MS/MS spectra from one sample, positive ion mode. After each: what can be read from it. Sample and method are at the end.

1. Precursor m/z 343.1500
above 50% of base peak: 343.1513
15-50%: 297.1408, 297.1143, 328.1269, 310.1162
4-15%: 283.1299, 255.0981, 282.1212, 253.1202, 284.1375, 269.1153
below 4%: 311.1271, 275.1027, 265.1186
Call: Ion C15H23N2O7+, likely [M+H]+ of C15H22N2O7; structure open. Class: Carboxylic acids and derivatives. Estimated probability 0.96. Retention time: 1.2 min.
Peak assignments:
- 255.0981 C11H15N2O5+ (loss of C4H8O2)
- 265.1186 C13H17N2O4+ (loss of C2H6O3)
- 275.1027 C14H15N2O4+ (loss of CH8O3)
- 282.1212 C13H18N2O5+•
- 283.1299 C13H19N2O5+ (loss of C2H4O2)
- 284.1375 C13H20N2O5+•
- 310.1162 C14H18N2O6+•
- 328.1269 C14H20N2O7+•
- 343.1513 C15H23N2O7+ (precursor)

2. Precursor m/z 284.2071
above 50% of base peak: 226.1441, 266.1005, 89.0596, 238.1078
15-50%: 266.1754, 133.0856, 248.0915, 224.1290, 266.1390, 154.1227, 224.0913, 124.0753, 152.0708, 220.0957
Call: Ion formula C12H30NO6+; adduct and structure open. This scan alone may not settle the call. Retention time: 1.4 min.

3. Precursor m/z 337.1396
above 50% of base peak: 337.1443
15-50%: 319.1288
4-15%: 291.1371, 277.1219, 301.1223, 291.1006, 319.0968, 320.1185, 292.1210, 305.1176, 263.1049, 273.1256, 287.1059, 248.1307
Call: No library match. Formula: undetermined. Precursor loses H2O to 319.1288. Retention time: 1.7 min.

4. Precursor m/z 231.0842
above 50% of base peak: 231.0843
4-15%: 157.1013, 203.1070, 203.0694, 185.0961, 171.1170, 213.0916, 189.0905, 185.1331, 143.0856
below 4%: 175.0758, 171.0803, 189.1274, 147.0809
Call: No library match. Formula: undetermined. Fragments with one fitting formula: 171.1170 C13H15+, 157.1013 C12H13+, 143.0856 C11H11+. Retention time: 1.1 min.

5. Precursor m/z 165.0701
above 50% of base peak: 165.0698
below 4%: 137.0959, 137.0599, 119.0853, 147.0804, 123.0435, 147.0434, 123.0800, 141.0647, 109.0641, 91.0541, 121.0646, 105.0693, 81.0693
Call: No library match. Formula: undetermined. Retention time: 1.7 min.

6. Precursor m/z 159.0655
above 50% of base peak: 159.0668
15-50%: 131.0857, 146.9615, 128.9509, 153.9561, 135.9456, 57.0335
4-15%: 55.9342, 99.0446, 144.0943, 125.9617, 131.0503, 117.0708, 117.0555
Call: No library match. Formula: undetermined. Precursor loses C2H2O to 117.0555, C2H4O2 to 99.0446. Fragments with one fitting formula: 99.0446 C5H7O2+, 57.0335 C3H5O+. Retention time: 1.5 min.

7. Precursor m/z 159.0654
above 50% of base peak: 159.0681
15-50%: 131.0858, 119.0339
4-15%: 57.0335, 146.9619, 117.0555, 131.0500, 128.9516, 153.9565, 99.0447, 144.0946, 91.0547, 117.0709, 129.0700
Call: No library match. Formula: undetermined. Precursor loses C2H2O to 117.0555, C2H4O2 to 99.0447. Fragments with one fitting formula: 119.0339 C4H7O4+, 99.0447 C5H7O2+, 91.0547 C7H7+, 57.0335 C3H5O+. Possible markers: 91.0547 (benzyl or tropylium). Retention time: 1.1 min.

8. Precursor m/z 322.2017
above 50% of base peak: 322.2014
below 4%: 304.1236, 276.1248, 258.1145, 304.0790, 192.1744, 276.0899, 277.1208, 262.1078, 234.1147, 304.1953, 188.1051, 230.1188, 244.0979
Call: Best ion formula, uncertain: C18H28NO4+. Retention time: 1.5 min.

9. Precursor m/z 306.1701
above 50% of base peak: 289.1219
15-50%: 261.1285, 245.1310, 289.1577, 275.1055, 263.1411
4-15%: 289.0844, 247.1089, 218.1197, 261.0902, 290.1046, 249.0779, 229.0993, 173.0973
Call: Best ion formula, uncertain: C17H24NO4+. This scan alone may not settle the call. Much of the strong signal is not assigned to this ion. Retention time: 1.5 min.

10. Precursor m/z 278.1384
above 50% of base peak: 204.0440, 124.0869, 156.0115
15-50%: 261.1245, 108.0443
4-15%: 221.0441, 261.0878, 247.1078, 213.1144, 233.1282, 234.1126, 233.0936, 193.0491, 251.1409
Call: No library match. Formula: undetermined. Fragments with one fitting formula: 124.0869 C6H10N3+, 108.0443 C6H6NO+. Retention time: 1.5 min.

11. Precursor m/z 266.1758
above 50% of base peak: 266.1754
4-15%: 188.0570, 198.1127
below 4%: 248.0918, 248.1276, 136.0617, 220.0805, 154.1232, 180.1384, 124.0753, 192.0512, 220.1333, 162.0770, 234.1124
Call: Best ion formula, uncertain: C15H24NO3+. This scan alone may not settle the call. Retention time: 1.8 min.

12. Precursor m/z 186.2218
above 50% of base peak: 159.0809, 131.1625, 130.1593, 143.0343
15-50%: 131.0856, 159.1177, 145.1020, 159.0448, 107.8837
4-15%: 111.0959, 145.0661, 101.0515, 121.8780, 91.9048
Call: Ion formula C12H28N+; adduct and structure open. Much of the strong signal is not assigned to this ion. Retention time: 1.6 min.

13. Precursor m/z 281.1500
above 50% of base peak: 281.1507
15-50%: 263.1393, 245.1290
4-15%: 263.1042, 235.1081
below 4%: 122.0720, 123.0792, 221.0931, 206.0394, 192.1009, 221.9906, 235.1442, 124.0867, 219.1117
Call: Best ion formula, uncertain: C14H21N2O4+. Estimated probability 0.59. Retention time: 1.4 min.
Peak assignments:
- 122.0720 C8H10O+•
- 221.0931 C11H13N2O3+ (loss of C3H8O)
- 235.1081 C12H15N2O3+ (loss of C2H6O)
- 235.1442 C13H19N2O2+ (loss of CH2O2)
- 245.1290 C14H17N2O2+ (loss of 2 H2O)
- 263.1393 C14H19N2O3+ (loss of H2O)
- 281.1507 C14H21N2O4+ (precursor)

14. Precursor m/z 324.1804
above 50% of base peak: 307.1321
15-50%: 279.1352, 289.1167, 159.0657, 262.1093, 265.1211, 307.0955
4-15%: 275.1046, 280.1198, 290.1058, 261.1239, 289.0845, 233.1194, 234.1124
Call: Best ion formula, uncertain: C17H26NO5+. This scan alone may not settle the call. Much of the strong signal is not assigned to this ion. Retention time: 1.5 min.

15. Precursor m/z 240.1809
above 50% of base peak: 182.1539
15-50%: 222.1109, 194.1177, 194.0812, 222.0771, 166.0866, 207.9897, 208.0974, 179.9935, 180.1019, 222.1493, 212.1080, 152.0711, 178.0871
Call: Ion formula C10H26NO5+; adduct and structure open. This scan alone may not settle the call. Retention time: 1.7 min.

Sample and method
Source given for the study: environmental samples
Instrument: Q Exactive
Preparation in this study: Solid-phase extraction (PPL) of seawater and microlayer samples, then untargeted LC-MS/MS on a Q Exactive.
Material: total organic matter
Extract: solid-phase extraction (PPL)
Setting: seaspray mesocosm
Title: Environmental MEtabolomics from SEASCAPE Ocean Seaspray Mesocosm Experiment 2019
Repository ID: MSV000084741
